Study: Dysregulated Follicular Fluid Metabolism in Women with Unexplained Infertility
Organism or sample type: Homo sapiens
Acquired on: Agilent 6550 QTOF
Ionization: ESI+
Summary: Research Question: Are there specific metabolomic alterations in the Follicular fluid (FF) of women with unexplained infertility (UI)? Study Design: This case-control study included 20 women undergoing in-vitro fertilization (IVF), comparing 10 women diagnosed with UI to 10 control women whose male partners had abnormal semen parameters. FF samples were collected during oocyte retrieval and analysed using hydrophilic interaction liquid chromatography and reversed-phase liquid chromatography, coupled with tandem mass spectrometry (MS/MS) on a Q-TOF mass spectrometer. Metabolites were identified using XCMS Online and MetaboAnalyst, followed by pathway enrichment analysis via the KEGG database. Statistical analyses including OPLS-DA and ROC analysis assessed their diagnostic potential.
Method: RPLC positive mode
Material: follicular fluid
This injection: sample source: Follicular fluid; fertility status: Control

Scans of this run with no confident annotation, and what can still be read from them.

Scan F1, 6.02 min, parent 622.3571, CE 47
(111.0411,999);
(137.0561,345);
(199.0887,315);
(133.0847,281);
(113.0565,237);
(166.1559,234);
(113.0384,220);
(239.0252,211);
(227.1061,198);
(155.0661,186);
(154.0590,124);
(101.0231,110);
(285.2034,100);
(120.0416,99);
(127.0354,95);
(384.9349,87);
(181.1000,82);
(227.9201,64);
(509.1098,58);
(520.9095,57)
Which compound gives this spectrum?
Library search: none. Formula: undetermined. Fragments with one fitting formula: 154.0590 C6H8N3O2+, 113.0384 C9H5+, 101.0231 C4H5O3+.

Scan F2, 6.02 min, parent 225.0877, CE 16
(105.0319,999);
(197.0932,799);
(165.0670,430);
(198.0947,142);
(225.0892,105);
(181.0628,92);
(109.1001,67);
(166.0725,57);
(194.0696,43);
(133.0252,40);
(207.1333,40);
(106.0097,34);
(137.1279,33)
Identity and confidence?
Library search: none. Candidate ion formulas, none certain: C8H18O5P+ (score 0.31, explains 53%); C13H14NaO2+ (score 0.13, explains 62%). Losses from the precursor: CO to 197.0932, C2H4O2 to 165.0670.

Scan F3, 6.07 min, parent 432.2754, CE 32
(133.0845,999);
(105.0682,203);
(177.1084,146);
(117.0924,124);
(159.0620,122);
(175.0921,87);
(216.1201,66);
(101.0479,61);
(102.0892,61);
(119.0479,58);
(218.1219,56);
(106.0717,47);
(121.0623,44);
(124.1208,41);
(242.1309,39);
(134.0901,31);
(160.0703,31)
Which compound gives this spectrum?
Tentatively Nonaethylene glycol, OCCOCCOCCOCCOCCOCCOCCOCCOCCO (C18H38O10, [M+NH4]+). This ion alone may not settle the call. (p = 0.60).
Assigned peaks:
216.1201 C10H18NO4+
133.0845 C6H13O3+
119.0479 C8H7O+
105.0682 C8H9+

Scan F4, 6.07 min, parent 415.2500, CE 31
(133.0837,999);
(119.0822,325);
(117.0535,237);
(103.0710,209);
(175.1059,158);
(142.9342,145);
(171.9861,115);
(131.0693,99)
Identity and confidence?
Tentative composition C18H39O10+. Much of the strong signal is not assigned to this ion.

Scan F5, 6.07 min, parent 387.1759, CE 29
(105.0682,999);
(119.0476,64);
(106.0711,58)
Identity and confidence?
Tentatively Cc1ccc(C2OC3COC(c4ccc(C)cc4)OC3C(C(O)CO)O2)cc1 (C22H26O6, [M+H]+). (p = 0.51).
Assigned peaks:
119.0476 C8H7O+
105.0682 C8H9+
Structure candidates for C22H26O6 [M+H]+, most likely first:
Cc1ccc(C2OC3COC(c4ccc(C)cc4)OC3C(C(O)CO)O2)cc1 (0.51)
Cc1ccc(C2OCC(C3OC(c4ccc(C)cc4)OC3C(O)CO)O2)cc1 (0.05)
Cc1ccc(C2OCC(C(O)C(O)C3COC(c4ccc(C)cc4)O3)O2)cc1 (0.04)
none of these (0.40)

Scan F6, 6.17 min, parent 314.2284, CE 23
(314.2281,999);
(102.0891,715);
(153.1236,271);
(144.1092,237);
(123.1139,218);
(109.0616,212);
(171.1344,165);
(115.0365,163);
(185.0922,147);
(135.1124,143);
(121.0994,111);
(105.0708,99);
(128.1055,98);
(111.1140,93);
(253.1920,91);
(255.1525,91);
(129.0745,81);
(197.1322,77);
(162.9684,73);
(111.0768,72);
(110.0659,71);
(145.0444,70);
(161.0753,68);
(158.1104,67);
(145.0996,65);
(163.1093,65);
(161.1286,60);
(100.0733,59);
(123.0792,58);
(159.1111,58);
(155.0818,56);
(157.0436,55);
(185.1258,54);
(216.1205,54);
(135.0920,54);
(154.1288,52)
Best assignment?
The ion is C17H32NO4+. A better scan would help confirm this.

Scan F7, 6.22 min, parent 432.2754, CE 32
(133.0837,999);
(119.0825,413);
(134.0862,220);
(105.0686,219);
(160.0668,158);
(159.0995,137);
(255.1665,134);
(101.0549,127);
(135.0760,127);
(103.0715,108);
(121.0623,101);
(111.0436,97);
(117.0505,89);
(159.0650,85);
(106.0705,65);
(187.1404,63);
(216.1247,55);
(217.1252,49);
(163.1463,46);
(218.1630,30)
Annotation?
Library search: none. Formula: undetermined. Fragments with one fitting formula: 111.0436 C6H7O2+, 105.0686 C8H9+.

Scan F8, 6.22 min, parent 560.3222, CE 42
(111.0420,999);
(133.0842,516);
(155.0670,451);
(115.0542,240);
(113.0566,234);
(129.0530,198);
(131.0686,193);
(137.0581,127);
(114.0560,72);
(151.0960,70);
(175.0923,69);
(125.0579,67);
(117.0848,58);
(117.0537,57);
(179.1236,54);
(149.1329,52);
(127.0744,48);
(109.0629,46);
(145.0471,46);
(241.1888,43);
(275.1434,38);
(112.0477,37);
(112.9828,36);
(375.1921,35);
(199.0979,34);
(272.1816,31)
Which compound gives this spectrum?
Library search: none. Formula: undetermined. Fragments with one fitting formula: 117.0537 C5H9O3+, 115.0542 C9H7+.
